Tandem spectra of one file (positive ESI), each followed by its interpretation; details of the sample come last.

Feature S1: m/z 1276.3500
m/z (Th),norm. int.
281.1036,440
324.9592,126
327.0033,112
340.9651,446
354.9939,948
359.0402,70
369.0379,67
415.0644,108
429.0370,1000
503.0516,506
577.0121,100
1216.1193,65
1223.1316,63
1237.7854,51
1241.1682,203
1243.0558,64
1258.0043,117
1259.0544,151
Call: Likely siloxane background ion. A better scan would help confirm this. Estimated probability 0.93. It comes off at 1570 s.

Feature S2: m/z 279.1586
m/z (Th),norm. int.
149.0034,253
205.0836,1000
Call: Best ion formula, uncertain: C16H23O4+. Much of the strong signal is not assigned to this ion. It comes off at 1546 s.

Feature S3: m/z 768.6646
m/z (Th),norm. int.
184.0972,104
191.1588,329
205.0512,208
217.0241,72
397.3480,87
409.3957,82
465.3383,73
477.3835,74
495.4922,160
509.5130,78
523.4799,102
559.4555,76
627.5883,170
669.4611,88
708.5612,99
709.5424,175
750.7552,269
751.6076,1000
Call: Best ion formula, uncertain: C53H86NO2+. A better scan would help confirm this. It comes off at 1553 s.

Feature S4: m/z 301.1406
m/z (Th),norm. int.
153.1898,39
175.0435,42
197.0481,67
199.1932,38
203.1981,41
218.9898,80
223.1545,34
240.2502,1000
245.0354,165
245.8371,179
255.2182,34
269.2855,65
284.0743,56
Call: Best ion formula, uncertain: C16H22NaO4+. A better scan would help confirm this. Much of the strong signal is not assigned to this ion. It comes off at 1559 s.

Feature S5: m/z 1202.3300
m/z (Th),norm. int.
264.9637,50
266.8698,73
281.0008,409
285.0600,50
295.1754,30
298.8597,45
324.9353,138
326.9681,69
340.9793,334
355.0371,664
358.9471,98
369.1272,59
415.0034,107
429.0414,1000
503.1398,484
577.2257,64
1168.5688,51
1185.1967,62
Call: Likely siloxane background ion. A better scan would help confirm this. Estimated probability 0.93. It comes off at 1547 s.

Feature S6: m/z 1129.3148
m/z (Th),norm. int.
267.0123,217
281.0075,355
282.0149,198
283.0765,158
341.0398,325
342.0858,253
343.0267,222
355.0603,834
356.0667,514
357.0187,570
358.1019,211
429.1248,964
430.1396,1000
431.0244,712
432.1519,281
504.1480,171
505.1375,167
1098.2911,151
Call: Likely siloxane background ion. A better scan would help confirm this. Estimated probability 0.93. It comes off at 1526 s.

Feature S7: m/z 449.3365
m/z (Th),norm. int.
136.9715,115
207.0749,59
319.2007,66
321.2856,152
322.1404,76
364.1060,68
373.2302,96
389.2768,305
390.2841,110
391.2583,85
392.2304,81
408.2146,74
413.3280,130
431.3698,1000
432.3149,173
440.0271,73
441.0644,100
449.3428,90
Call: Best ion formula, uncertain: C26H45N2O4+. A better scan would help confirm this. Much of the strong signal is not assigned to this ion. It comes off at 1543 s.

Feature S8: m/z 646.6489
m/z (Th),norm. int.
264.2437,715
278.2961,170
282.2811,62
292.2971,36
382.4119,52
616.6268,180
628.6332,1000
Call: Best ion formula, uncertain: C43H84NO2+. A better scan would help confirm this. It comes off at 1538 s.

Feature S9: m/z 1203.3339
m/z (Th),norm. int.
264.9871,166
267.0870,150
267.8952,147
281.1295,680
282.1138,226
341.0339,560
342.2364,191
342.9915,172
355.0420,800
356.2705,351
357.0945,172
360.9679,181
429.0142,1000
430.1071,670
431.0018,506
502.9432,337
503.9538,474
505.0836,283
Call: Likely siloxane background ion. A better scan would help confirm this. Estimated probability 0.93. It comes off at 1546 s.

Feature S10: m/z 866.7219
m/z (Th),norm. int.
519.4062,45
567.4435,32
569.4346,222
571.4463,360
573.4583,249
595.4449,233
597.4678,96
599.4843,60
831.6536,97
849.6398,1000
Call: The ion is C55H96NO6+. A better scan would help confirm this. Much of the strong signal is not assigned to this ion. It comes off at 1554 s.

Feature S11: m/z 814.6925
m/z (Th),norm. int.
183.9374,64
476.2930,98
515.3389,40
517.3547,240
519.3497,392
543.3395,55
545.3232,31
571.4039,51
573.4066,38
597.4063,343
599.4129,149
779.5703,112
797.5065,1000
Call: Best ion formula, uncertain: C51H92NO6+. A better scan would help confirm this. Much of the strong signal is not assigned to this ion. It comes off at 1541 s.

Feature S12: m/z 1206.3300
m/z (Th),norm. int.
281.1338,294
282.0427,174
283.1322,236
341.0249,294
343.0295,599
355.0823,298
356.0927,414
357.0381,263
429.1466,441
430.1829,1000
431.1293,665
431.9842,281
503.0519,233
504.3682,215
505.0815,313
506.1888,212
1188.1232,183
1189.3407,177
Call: Likely siloxane background ion. A better scan would help confirm this. Estimated probability 0.93. It comes off at 1551 s.

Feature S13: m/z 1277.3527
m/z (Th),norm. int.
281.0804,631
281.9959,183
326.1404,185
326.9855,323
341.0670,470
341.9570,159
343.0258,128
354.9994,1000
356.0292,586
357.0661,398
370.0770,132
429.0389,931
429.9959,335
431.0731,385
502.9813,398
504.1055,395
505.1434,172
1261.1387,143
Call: Likely siloxane background ion. A better scan would help confirm this. Estimated probability 0.93. It comes off at 1565 s.

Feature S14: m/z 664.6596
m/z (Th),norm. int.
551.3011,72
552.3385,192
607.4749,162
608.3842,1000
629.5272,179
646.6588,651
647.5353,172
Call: The ion is C43H86NO3+. A better scan would help confirm this. Much of the strong signal is not assigned to this ion. It comes off at 1530 s.

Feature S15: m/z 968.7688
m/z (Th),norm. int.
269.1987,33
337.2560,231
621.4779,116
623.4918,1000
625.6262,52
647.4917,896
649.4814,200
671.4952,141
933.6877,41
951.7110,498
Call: The ion is C63H102NO6+. Class: Glycerolipids. A better scan would help confirm this. Estimated probability 0.98. It comes off at 1575 s.

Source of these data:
Sample origin: Homo sapiens
Instrument: LTQ Velos ETD
Study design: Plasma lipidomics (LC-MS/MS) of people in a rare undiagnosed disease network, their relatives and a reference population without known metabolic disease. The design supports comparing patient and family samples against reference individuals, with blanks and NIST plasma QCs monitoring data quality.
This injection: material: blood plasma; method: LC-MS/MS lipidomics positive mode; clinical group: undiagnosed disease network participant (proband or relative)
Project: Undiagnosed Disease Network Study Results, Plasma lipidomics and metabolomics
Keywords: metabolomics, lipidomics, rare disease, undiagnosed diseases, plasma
